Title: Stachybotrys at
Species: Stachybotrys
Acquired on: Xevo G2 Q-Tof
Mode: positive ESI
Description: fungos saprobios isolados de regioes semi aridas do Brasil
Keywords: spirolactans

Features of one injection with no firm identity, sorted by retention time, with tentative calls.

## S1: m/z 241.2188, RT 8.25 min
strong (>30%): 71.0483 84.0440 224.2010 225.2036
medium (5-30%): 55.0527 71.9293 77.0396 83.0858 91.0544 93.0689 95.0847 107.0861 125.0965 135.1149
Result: Ion formula probably C15H29O2+. Much of the strong signal is not assigned to this ion.

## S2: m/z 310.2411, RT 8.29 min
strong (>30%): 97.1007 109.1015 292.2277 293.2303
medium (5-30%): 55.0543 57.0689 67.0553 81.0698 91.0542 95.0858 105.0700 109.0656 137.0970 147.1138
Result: Ion C18H32NO3+, likely [M+H]+ of C18H31NO3; structure open.
Annotated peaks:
- 55.0543 C4H7+
- 57.0689 C4H9+
- 81.0698 C6H9+
- 91.0542 C7H7+
- 95.0858 C7H11+
- 97.1007 C7H13+
- 105.0700 C8H9+
- 109.0656 C7H9O+
- 109.1015 C8H13+
- 292.2277 C18H30NO2+ (H2O lost)

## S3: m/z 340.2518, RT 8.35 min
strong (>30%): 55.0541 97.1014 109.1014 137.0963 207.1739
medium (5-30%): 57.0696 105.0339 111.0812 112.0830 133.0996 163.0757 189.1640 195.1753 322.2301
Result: Ion formula probably C19H34NO4+.
Annotated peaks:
- 55.0541 C4H7+
- 57.0696 C4H9+
- 97.1014 C7H13+
- 105.0339 C7H5O+
- 109.1014 C8H13+
- 111.0812 C7H11O+
- 137.0963 C9H13O+
- 163.0757 C10H11O2+
- 189.1640 C14H21+
- 207.1739 C14H23O+

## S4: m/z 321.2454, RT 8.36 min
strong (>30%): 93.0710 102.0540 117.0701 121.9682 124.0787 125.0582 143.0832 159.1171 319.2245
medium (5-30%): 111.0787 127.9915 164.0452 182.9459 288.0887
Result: Ion C20H33O3+, likely [M+H]+ of C20H32O3; structure open.

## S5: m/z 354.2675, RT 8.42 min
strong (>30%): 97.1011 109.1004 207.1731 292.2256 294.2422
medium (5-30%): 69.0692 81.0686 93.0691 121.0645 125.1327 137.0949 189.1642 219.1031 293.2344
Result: Ion C20H36NO4+, likely [M+H]+ of C20H35NO4; structure open.
Annotated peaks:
- 69.0692 C5H9+
- 81.0686 C6H9+
- 93.0691 C7H9+
- 97.1011 C7H13+
- 109.1004 C8H13+
- 121.0645 C8H9O+
- 125.1327 C9H17+
- 137.0949 C9H13O+
- 189.1642 C14H21+
- 207.1731 C14H23O+
- 292.2256 C18H30NO2+ (C2H6O2 lost)
- 293.2344 C18H31NO2+•
- 294.2422 C18H32NO2+ (C2H4O2 lost)

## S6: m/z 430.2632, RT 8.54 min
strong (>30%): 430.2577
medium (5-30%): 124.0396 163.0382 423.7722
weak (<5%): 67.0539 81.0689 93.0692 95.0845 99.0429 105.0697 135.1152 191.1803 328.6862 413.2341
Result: Ion formula probably C25H36NO5+.
Annotated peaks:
- 67.0539 C5H7+
- 81.0689 C6H9+
- 93.0692 C7H9+
- 95.0845 C7H11+
- 99.0429 C5H7O2+
- 105.0697 C8H9+
- 124.0396 C6H6NO2+
- 163.0382 C9H7O3+
- 191.1803 C14H23+
- 413.2341 C25H33O5+ (NH3 lost)
- 430.2577 precursor

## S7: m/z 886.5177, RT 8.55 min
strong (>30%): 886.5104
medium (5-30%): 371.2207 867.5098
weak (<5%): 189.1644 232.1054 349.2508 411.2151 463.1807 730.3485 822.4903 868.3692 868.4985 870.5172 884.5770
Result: Mass differences fit H2O to 868.4985, CH2O2 + H2O to 822.4903.

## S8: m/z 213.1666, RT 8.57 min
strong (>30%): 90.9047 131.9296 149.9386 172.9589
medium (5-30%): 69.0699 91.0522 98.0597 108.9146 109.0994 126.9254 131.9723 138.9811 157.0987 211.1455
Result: Small ions: 69.0699 C5H9+.

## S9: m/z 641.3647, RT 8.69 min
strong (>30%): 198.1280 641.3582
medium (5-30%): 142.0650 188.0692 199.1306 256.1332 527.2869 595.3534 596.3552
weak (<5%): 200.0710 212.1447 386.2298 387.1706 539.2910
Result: Mass differences fit CH2O2 to 595.3534. Small ions: 142.0650 C10H8N+.

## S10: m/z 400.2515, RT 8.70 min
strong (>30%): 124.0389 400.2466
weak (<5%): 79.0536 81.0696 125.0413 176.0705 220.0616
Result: Ion formula probably C24H34NO4+. This spectrum alone may not be enough to confirm it.
Annotated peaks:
- 79.0536 C6H7+
- 81.0696 C6H9+
- 124.0389 C6H6NO2+
- 176.0705 C10H10NO2+
- 400.2466 precursor
Possible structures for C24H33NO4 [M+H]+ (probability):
- CC=CC=CC1C=CC2CC(C)CCC2C1(C)C(=O)C1C(=O)NC(C(C)O)C1=O 14%
- CC=CC=CC1C=CC2CC(C)CCC2C1(C)C(O)=C1C(=O)C(CO)N(C)C1=O 7%
- not listed 79%

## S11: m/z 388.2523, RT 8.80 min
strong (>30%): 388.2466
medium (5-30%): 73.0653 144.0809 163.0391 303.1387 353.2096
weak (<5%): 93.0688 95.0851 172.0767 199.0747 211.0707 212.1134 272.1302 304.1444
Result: Ion formula probably C23H34NO4+.
Annotated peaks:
- 73.0653 C4H9O+
- 93.0688 C7H9+
- 95.0851 C7H11+
- 144.0809 C10H10N+
- 163.0391 C9H7O3+
- 199.0747 C13H11O2+
- 353.2096 C23H29O3+ (H2O + NH3 lost)
- 388.2466 precursor

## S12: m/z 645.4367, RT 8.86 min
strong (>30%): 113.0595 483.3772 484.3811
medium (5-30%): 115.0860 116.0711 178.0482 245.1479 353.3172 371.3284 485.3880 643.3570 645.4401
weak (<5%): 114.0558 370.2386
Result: Mass differences fit C6H10O5 to 483.3772. Small ions: 116.0711 C5H10NO2+, 115.0860 C5H11N2O+.

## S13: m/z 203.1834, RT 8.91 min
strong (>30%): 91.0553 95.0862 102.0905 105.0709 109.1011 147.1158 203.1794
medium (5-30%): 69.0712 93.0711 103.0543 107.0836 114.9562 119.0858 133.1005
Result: No annotation.

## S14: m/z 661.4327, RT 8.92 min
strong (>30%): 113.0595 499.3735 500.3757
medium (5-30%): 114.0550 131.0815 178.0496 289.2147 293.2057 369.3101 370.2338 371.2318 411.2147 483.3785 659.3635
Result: Mass differences fit C6H10O5 to 499.3735. Small ions: 114.0550 C5H8NO2+.

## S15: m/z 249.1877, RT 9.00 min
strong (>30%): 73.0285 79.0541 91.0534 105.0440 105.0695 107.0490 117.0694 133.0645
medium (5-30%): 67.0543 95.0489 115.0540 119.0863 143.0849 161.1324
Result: Tentatively the lipid FA 14:4 ethyl ester (C16H24O2, [M+H]+).
Annotated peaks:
- 67.0543 C5H7+
- 73.0285 C3H5O2+
- 79.0541 C6H7+
- 91.0534 C7H7+
- 95.0489 C6H7O+
- 105.0695 C8H9+
- 107.0490 C7H7O+
- 115.0540 C9H7+
- 117.0694 C9H9+
- 119.0863 C9H11+
- 133.0645 C9H9O+
- 161.1324 C12H17+ (C4H8O2 lost)
